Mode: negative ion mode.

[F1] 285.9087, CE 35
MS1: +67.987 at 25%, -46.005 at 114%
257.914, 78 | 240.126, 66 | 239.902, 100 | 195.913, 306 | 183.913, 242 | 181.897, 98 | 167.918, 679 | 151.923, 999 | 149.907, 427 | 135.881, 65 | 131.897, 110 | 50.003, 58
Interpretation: Reads as inorganic or metal-containing ion. tR 141 s.

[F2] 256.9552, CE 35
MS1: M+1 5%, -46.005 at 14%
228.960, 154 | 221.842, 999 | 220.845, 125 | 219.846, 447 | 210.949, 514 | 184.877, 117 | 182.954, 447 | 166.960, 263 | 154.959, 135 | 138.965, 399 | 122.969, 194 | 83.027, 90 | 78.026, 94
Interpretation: Reads as inorganic or metal-containing ion. tR 141 s.

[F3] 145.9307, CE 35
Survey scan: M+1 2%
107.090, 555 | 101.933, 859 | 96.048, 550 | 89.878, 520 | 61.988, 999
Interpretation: Reads as inorganic or metal-containing ion. This scan alone may not settle the call. tR 142 s.

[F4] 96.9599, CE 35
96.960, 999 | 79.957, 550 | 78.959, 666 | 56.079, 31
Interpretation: Reads as inorganic or metal-containing ion. This scan alone may not settle the call. tR 142 s.

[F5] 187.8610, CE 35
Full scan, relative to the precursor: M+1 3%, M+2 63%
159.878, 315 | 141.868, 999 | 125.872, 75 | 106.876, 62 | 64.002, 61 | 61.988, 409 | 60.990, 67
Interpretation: Reads as inorganic or metal-containing ion. tR 142 s.

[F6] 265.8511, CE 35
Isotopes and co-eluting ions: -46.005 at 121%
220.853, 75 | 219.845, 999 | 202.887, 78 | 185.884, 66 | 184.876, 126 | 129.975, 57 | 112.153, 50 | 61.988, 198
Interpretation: Reads as inorganic or metal-containing ion. tR 142 s.

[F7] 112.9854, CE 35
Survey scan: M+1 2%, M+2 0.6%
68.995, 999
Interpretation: Tentatively Trifluoroacetic acid, O=C(O)C(F)(F)F (C2HF3O2, [M-H]-). tR 143 s.
Structure candidates for C2HF3O2 [M-H]-, most likely first: Trifluoroacetic acid, O=C(O)C(F)(F)F 0.51; not listed 0.49
Peak assignments: 68.995: CF3- (CO2 lost)

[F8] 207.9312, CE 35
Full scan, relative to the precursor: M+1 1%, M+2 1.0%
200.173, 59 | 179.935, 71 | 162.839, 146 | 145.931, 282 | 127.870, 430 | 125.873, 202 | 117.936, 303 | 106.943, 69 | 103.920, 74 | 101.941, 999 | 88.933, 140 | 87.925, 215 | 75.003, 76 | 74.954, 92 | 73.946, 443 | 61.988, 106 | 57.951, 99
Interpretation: Reads as inorganic or metal-containing ion. tR 143 s.

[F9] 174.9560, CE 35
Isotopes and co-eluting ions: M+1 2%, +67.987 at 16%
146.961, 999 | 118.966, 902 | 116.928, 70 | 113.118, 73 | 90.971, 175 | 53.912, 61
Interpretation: Reads as calcium adduct ion (CaC3H3O6-). tR 143 s.

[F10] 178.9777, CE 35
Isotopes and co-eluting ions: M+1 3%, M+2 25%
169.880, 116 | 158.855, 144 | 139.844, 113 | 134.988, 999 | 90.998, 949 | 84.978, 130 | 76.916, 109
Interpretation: Reads as inorganic or metal-containing ion. tR 144 s.

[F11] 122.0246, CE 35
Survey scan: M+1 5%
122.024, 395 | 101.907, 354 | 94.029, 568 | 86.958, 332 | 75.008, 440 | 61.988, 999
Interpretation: Ion formula probably C6H4NO2-. This scan alone may not settle the call. Much of the strong signal is not assigned to this ion. tR 144 s.

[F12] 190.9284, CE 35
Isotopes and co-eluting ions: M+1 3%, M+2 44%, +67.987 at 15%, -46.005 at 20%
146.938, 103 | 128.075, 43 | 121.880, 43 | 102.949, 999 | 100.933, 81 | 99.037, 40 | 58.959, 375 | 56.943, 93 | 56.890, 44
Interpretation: Reads as inorganic or metal-containing ion. tR 144 s.

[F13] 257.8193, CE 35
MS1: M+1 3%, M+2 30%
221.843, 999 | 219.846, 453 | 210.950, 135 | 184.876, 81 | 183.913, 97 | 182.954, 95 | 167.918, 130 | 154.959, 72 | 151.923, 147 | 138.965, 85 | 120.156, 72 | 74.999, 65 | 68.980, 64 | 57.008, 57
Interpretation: Reads as inorganic or metal-containing ion. tR 144 s.

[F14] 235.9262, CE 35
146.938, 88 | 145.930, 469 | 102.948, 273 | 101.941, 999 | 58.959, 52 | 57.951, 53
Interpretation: Reads as inorganic or metal-containing ion. The spectrum may be mixed. tR 145 s.

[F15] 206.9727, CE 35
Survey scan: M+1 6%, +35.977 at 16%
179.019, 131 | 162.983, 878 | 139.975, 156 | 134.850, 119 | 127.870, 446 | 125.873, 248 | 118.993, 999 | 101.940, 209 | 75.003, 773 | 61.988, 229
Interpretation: Reads as inorganic or metal-containing ion. tR 146 s.

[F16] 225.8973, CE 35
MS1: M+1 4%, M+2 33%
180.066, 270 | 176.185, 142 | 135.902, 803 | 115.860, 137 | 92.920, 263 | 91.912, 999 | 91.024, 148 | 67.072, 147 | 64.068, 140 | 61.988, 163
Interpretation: Reads as inorganic or metal-containing ion. tR 146 s.

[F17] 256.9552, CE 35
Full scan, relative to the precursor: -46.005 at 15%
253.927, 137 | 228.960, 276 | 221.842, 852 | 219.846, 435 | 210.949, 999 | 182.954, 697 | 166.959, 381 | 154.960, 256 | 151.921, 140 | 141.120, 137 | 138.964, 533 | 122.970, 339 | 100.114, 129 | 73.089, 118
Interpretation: Reads as inorganic or metal-containing ion. tR 146 s.

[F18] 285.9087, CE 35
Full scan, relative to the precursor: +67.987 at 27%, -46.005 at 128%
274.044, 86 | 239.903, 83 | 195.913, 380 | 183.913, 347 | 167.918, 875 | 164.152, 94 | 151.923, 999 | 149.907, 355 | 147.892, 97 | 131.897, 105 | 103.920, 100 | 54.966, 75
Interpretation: Reads as inorganic or metal-containing ion. tR 146 s.

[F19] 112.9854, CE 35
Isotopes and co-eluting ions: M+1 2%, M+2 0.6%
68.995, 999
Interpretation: Tentatively Trifluoroacetic acid, O=C(O)C(F)(F)F (C2HF3O2, [M-H]-). tR 147 s.
Structure candidates for C2HF3O2 [M-H]-, most likely first: Trifluoroacetic acid, O=C(O)C(F)(F)F 0.51; not listed 0.49
Peak assignments: 68.995: CF3- (CO2 lost)

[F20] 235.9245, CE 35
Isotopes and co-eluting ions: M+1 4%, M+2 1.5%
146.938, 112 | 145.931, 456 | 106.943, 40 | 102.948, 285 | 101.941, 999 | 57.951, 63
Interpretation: Reads as inorganic or metal-containing ion. tR 147 s.

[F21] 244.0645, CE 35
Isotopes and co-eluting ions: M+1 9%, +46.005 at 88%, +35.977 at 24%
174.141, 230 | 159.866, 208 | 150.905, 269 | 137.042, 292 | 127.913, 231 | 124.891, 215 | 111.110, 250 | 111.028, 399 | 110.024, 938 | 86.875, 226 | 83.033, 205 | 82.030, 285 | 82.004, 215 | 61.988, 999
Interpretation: Tentative formulas, best first: C10H14NO4S- 0.38. tR 148 s.

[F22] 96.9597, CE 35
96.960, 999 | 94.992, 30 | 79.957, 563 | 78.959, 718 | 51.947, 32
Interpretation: Reads as inorganic or metal-containing ion. tR 148 s.

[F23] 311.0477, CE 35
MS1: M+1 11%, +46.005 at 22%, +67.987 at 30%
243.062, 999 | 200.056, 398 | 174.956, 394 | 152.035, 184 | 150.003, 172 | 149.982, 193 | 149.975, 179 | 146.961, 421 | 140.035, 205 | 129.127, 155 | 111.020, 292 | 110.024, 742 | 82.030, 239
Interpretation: Unassigned. tR 148 s.

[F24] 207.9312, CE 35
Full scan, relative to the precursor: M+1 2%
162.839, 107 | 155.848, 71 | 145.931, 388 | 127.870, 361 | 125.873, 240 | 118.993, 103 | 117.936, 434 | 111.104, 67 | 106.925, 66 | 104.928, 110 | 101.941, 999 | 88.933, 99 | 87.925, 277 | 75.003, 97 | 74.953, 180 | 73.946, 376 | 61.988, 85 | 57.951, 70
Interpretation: Reads as inorganic or metal-containing ion. tR 149 s.

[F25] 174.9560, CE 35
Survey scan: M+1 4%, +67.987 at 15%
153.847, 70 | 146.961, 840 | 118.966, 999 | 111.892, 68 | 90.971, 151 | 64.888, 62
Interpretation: Reads as calcium adduct ion (CaC3H3O6-). tR 149 s.

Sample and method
Species: Vibrio cholerae
Instrument: Thermo Fusion Orbitrap
Sample metadata: material: bacterial cells; method: rp neg; strain: N16961 background; sample source: Bacterial origin; factor: mutanat
Study: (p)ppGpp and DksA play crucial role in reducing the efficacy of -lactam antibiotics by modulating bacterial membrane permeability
